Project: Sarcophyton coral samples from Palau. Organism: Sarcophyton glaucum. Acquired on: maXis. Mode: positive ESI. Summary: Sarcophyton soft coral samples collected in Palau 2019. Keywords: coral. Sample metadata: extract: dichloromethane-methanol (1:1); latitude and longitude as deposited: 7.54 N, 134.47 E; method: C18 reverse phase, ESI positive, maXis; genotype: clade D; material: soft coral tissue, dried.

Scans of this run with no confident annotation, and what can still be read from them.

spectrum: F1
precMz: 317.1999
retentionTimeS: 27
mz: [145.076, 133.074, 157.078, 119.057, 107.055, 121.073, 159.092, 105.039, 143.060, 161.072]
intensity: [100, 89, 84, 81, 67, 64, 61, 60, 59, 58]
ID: By mass alone: 143.060 C9H7N2+. No confident formula. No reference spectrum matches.

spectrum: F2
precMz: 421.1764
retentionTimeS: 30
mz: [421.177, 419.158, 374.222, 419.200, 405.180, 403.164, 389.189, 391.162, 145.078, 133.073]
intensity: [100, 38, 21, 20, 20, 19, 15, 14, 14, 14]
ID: Best ion formula, uncertain: C24H25N2O5+.

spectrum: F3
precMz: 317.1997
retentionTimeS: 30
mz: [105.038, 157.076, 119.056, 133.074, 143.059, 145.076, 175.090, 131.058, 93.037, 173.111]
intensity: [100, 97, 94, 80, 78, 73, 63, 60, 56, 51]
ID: No confident formula. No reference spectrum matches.

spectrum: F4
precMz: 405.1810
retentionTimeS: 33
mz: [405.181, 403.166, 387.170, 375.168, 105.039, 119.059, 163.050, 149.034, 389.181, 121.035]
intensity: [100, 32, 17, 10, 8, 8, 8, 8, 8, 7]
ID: Best ion formula, uncertain: C24H25N2O4+. A better scan would help confirm this.

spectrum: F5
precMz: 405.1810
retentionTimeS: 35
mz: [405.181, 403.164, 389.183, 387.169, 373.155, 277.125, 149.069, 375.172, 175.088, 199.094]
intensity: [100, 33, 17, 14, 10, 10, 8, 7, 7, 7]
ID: Best ion formula, uncertain: C24H25N2O4+. A better scan would help confirm this.

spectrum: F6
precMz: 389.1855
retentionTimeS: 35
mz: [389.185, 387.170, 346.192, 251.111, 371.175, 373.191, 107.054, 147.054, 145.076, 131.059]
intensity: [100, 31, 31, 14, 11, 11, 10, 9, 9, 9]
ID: Neutral losses: H2O to 371.175. No confident formula. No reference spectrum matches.

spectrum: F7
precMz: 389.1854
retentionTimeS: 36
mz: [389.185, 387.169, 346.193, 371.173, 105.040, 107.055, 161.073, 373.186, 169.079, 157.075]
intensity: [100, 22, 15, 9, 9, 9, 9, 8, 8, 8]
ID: Neutral losses: H2O to 371.173. No confident formula. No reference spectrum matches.

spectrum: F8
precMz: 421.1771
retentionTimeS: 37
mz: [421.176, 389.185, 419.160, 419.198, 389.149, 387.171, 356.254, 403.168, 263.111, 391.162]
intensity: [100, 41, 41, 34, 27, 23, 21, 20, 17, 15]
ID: Best ion formula, uncertain: C24H25N2O5+. A better scan would help confirm this.

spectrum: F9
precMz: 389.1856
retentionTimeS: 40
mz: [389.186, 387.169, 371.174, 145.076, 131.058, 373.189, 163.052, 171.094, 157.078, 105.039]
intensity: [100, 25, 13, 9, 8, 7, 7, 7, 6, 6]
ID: Neutral losses: H2O to 371.174. No confident formula. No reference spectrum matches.

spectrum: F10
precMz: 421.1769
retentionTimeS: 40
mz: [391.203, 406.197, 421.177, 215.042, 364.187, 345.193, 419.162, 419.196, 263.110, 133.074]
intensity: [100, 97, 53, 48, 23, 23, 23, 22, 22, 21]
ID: Best ion formula, uncertain: C24H25N2O5+. A better scan would help confirm this. Much of the strong signal is not assigned to this ion.

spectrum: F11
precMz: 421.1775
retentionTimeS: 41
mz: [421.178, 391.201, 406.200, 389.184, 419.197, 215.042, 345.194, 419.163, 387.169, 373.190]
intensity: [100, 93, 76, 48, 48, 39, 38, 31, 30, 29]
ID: Best ion formula, uncertain: C24H25N2O5+. A better scan would help confirm this.

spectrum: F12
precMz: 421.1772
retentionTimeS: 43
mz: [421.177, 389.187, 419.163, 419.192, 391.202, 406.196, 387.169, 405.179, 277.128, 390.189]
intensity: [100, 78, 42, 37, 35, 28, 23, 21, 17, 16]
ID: Best ion formula, uncertain: C24H25N2O5+. A better scan would help confirm this.

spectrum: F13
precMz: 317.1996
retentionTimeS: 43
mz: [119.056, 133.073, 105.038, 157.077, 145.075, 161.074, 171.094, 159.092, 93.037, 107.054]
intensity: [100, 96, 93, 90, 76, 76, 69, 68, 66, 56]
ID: No confident formula. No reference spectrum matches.

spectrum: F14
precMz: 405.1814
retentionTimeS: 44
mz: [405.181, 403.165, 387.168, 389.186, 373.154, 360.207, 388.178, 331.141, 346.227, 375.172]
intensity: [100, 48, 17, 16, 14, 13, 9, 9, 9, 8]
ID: Best ion formula, uncertain: C24H25N2O4+.

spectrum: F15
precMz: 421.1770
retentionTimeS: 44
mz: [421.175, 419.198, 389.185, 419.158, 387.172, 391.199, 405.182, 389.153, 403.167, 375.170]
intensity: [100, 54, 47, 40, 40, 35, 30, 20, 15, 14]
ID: Best ion formula, uncertain: C24H25N2O5+. A better scan would help confirm this.
